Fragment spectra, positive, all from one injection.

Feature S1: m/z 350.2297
69.0706=150 (C5H9+)
74.0971=148 (C4H12N+)
81.0191=248 (CH5O4+)
89.0602=292
90.9772=120
94.0267=151 (C3H5NNaO+)
107.0707=323 (C4H11O3+)
109.0652=98 (C7H9O+)
121.1014=94
123.0807=132 (C8H11O+)
147.1170=109 (C11H15+)
151.0365=104 (C6H8NaO3+)
151.0965=213 (C6H15O4+)
180.0997=115 (C8H15NNaO2+)
194.1155=156 (C9H17NNaO2+)
222.1093=95
236.1646=170 (C14H22NO2+)
289.1791=98 (C16H26NaO3+)
292.2238=105
306.2060=127
334.2355=96
350.2300=1000 (C18H33NNaO4+ (precursor))
Interpretation: Tentative composition C18H33NNaO4+. A better scan would help confirm this. Estimated probability 0.69. Retention time: 4.6 min.
Candidates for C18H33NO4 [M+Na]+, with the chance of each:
10-nitrooleic acid, CCCCCCCCC(=CCCCCCCCC(=O)O)[N+](=O)[O-], p=7%
9-nitrooctadecenoic acid, CCCCCCCCC=C(CCCCCCCC(=O)O)[N+](=O)[O-], p=3%
not listed, p=90%

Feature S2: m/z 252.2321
55.0551=287 (C4H7+)
57.0707=365 (C4H9+)
67.0550=478 (C5H7+)
69.0706=506 (C5H9+)
71.0863=207 (C5H11+)
81.0705=846 (C6H9+)
83.0861=410 (C6H11+)
93.0704=207 (C7H9+)
95.0860=1000 (C7H11+)
97.1017=275 (C7H13+)
109.1016=547 (C8H13+)
119.0858=223 (C9H11+)
121.1014=261
123.1171=305 (C9H15+)
133.1013=342 (C10H13+)
135.1169=233 (C10H15+)
137.1325=203 (C10H17+)
147.1169=214
161.1325=198
217.1952=497 (C16H25+)
235.2056=319 (C16H27O+)
252.2321=275 (C16H30NO+ (precursor))
Interpretation: A weak lead: FA 16:2 amide, C16H29NO, [M+H]+. Estimated probability 0.54. Retention time: 4.6 min.

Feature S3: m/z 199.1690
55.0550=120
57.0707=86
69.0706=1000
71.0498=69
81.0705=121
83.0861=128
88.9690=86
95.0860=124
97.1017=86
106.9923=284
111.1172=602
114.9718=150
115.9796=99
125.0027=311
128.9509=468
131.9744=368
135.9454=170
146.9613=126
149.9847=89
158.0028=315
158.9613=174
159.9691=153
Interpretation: Ion C12H23O2+, likely [M+H]+ of C12H22O2; structure open. Much of the strong signal is not assigned to this ion. Retention time: 4.7 min.

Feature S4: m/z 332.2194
55.0551=16 (C4H7+)
67.0550=14 (C5H7+)
69.0707=15 (C5H9+)
74.0971=15 (C4H12N+)
81.0705=30 (C6H9+)
83.0862=13 (C6H11+)
95.0860=36 (C7H11+)
97.0653=12 (C6H9O+)
105.0339=12 (C7H5O+)
107.0859=10 (C8H11+)
109.1016=25 (C8H13+)
121.1015=14
123.1172=15 (C9H15+)
135.1171=16 (C10H15+)
149.0599=203 (C9H9O2+)
150.0631=21
279.2317=24
290.2091=22 (C16H29NNaO2+)
314.2094=40 (C18H29NNaO2+)
315.2126=11
316.2256=10
332.2197=1000 (C18H31NNaO3+ (precursor))
Interpretation: Tentative composition C18H31NNaO3+. Estimated probability 0.58. Retention time: 4.7 min.

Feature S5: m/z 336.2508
69.0454=10
80.9485=12
90.9773=7
109.1015=9 (C8H13+)
123.0808=11 (C8H11O+)
131.0859=7
145.1008=7
149.0235=18
180.0995=205 (C8H15NNaO2+)
181.1030=23
194.1153=44 (C9H17NNaO2+)
208.1310=19 (C10H19NNaO2+)
272.0950=8
275.2012=7
279.1935=9 (C15H28NaO3+)
336.2511=1000 (C18H35NNaO3+ (precursor))
Interpretation: Tentative composition C18H35NNaO3+. A better scan would help confirm this. Estimated probability 0.73. Retention time: 4.7 min.
Candidates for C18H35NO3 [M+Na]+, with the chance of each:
N-palmitoylglycine, CCCCCCCCCCCCCCCC(=O)NCC(=O)O, p=33%
9-(nonanoylamino)nonanoic Acid, CCCCCCCCC(=O)NCCCCCCCCC(=O)O, p=4%
not listed, p=63%

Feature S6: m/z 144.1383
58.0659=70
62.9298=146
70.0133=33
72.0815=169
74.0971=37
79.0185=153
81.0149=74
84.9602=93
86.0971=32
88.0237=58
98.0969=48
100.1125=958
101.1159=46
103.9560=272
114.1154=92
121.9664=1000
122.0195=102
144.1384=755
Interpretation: Ion C8H18NO+, likely [M+H]+ of C8H17NO; structure open. Retention time: 4.8 min.

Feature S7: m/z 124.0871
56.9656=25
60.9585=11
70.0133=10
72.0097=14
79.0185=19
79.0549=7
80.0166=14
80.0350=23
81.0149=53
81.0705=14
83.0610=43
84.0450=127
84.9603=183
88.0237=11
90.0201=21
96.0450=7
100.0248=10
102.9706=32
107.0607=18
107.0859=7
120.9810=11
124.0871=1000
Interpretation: Tentative composition C6H10N3+. A better scan would help confirm this. Retention time: 4.8 min.

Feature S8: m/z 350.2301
57.0707=216 (C4H9+)
69.0706=168 (C5H9+)
74.0971=277 (C4H12N+)
81.0191=444 (CH5O4+)
81.0705=349 (C6H9+)
85.0653=217 (C5H9O+)
89.0604=219
90.9772=309
93.0704=201 (C7H9+)
94.0268=325 (C3H5NNaO+)
95.0860=270 (C7H11+)
97.1017=210 (C7H13+)
123.0808=177 (C8H11O+)
123.1169=188 (C9H15+)
152.0683=357 (C6H11NNaO2+)
185.1536=948 (C11H21O2+)
220.0944=623 (C10H15NNaO3+)
233.1515=279 (C13H22NaO2+)
236.1256=590 (C11H19NNaO3+)
289.1791=157 (C16H26NaO3+)
332.2195=432
350.2305=1000 (C18H33NNaO4+ (precursor))
Interpretation: Ion C18H33NNaO4+, likely [M+Na]+ of C18H33NO4; structure open. A better scan would help confirm this. Estimated probability 0.75. Retention time: 4.8 min.

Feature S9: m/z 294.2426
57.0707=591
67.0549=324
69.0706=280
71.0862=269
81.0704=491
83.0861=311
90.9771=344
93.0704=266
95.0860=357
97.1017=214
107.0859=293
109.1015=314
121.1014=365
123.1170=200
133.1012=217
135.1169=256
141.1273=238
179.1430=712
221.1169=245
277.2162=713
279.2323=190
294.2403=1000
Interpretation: Neutral losses: NH3 to 277.2162. Small ions: 141.1273 C9H17O+, 135.1169 C10H15+, 133.1012 C10H13+, 123.1170 C9H15+, 109.1015 C8H13+, 107.0859 C8H11+, 97.1017 C7H13+, 95.0860 C7H11+, 93.0704 C7H9+, 83.0861 C6H11+, 81.0704 C6H9+, 71.0862 C5H11+, 69.0706 C5H9+, 67.0549 C5H7+. Retention time: 4.8 min.

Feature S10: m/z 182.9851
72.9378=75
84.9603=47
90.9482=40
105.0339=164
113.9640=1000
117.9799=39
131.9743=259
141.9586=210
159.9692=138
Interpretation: Reads as inorganic or metal-containing ion. Estimated probability 0.80. Retention time: 4.8 min.

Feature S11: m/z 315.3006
57.0707=372 (C4H9+)
67.0549=377 (C5H7+)
69.0705=398 (C5H9+)
71.0862=198 (C5H11+)
81.0704=913 (C6H9+)
83.0861=480 (C6H11+)
93.0704=242 (C7H9+)
95.0860=1000 (C7H11+)
97.1017=386 (C7H13+)
107.0858=246 (C8H11+)
109.1015=801 (C8H13+)
111.1170=191 (C8H15+)
121.1014=435
123.1170=354 (C9H15+)
135.1169=400 (C10H15+)
149.0597=977
245.2263=191
254.2480=342 (C16H32NO+)
270.2436=372 (C16H32NO2+)
271.2267=454
279.2318=268
280.2350=218
Interpretation: Tentative composition C18H39N2O2+. Another ion of the same compound would help confirm this. Estimated probability 0.61. Retention time: 4.8 min.

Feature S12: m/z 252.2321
55.0550=284 (C4H7+)
57.0707=398 (C4H9+)
67.0549=445 (C5H7+)
69.0706=693 (C5H9+)
81.0705=849 (C6H9+)
83.0861=746 (C6H11+)
93.0704=311 (C7H9+)
95.0860=1000 (C7H11+)
97.1017=531 (C7H13+)
100.0761=230 (C5H10NO+)
107.0859=291 (C8H11+)
109.1015=490 (C8H13+)
119.0858=209 (C9H11+)
121.1016=404
123.1170=293 (C9H15+)
133.1014=309 (C10H13+)
135.1169=431 (C10H15+)
137.1326=226 (C10H17+)
149.1324=227 (C11H17+)
217.1952=397 (C16H25+)
235.2055=319 (C16H27O+)
252.2319=226 (C16H30NO+ (precursor))
Interpretation: A weak lead: FA 16:2 amide, C16H29NO, [M+H]+. Estimated probability 0.54. Retention time: 4.8 min.

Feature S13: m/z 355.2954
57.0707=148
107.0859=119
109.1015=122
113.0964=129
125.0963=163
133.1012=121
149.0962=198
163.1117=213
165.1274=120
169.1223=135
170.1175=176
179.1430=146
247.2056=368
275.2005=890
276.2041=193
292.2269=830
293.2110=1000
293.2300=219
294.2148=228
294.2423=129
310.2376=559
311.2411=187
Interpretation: Tentative composition C20H39N2O3+. Retention time: 4.9 min.

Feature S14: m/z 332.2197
55.0551=27 (C4H7+)
57.0707=70 (C4H9+)
71.0863=27 (C5H11+)
81.0705=50 (C6H9+)
83.0860=44 (C6H11+)
95.0860=53 (C7H11+)
97.0289=30 (C5H5O2+)
97.0653=30 (C6H9O+)
97.1017=27 (C7H13+)
99.0445=28 (C5H7O2+)
105.0340=27 (C7H5O+)
107.0861=25 (C8H11+)
109.1015=43 (C8H13+)
121.1014=36
135.1170=65 (C10H15+)
149.0598=370 (C9H9O2+)
150.0634=43
199.0966=166
226.2167=25 (C14H28NO+)
314.2091=300 (C18H29NNaO2+)
315.2117=79
332.2196=1000 (C18H31NNaO3+ (precursor))
Interpretation: Tentative composition C18H31NNaO3+. Estimated probability 0.67. Retention time: 4.9 min.

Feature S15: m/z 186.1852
55.9352=10
70.0658=10 (C4H8N+)
71.0862=28 (C5H11+)
72.0815=17 (C4H10N+)
81.0705=11 (C6H9+)
84.9604=23
98.0969=17 (C6H12N+)
100.1125=12 (C6H14N+)
115.1233=17
116.1073=240 (C6H14NO+)
116.9520=15
117.1105=20
118.9675=15
119.9754=47
123.1170=12 (C9H15+)
128.9510=8
132.9570=8
141.1387=8
146.0298=8
163.9402=11
163.9651=10
186.1853=1000 (C11H24NO+ (precursor))
Interpretation: The ion is C11H24NO+. A better scan would help confirm this. Estimated probability 0.94. Retention time: 4.9 min.

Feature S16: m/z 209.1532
57.0707=57 (C4H9+)
67.0550=32 (C5H7+)
69.0707=31 (C5H9+)
71.0499=24 (C4H7O+)
80.9485=58
81.0705=47 (C6H9+)
84.9603=79
95.0861=53 (C7H11+)
105.0339=56 (C7H5O+)
109.1016=42 (C8H13+)
121.1014=22
123.1171=30 (C9H15+)
135.1170=32 (C10H15+)
139.1231=38
146.0299=137
147.0251=22
149.0596=72
149.1324=22 (C11H17+)
155.1065=35 (C9H15O2+)
167.1544=70
193.1590=25
209.1536=1000 (C13H21O2+ (precursor))
Interpretation: Tentative composition C13H21O2+. Estimated probability 0.60. Retention time: 4.9 min.

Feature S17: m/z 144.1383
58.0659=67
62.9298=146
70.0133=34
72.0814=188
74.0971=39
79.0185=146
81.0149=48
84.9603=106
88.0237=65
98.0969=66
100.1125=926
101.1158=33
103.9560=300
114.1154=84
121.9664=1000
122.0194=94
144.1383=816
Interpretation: Ion C8H18NO+, likely [M+H]+ of C8H17NO; structure open. Retention time: 5.0 min.

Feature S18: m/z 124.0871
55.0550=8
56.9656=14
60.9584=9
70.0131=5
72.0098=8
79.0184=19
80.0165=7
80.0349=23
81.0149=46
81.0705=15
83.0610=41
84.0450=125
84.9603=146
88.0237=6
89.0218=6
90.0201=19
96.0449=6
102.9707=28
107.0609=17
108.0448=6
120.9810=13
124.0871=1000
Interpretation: Tentative composition C6H10N3+. A better scan would help confirm this. Retention time: 5.0 min.

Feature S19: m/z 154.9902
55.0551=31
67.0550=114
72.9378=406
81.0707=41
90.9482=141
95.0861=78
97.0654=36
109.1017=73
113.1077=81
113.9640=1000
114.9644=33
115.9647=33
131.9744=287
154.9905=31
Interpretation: Reads as inorganic or metal-containing ion. Estimated probability 0.80. Retention time: 5.0 min.

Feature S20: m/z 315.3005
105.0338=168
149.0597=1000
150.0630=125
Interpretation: Tentative composition C18H39N2O2+. Another ion of the same compound would help confirm this. Retention time: 5.0 min.

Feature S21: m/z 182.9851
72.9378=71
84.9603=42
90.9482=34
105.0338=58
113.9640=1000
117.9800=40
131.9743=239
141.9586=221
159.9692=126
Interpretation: Reads as inorganic or metal-containing ion. Estimated probability 0.80. Retention time: 5.0 min.

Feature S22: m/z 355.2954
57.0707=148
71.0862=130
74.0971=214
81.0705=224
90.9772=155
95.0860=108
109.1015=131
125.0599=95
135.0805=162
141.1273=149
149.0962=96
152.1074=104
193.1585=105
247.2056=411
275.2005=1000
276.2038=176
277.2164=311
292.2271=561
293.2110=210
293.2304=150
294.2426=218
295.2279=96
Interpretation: Small ions: 152.1074 C9H14NO+, 149.0962 C10H13O+, 141.1273 C9H17O+, 135.0805 C9H11O+, 125.0599 C7H9O2+, 109.1015 C8H13+, 95.0860 C7H11+, 81.0705 C6H9+, 74.0971 C4H12N+, 71.0862 C5H11+. Retention time: 5.0 min.

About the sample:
Instrument: Q Exactive
Study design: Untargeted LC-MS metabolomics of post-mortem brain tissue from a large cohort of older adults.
Sample: run type: blank
Data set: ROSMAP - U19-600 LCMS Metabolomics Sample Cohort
Keywords: brain
Accession: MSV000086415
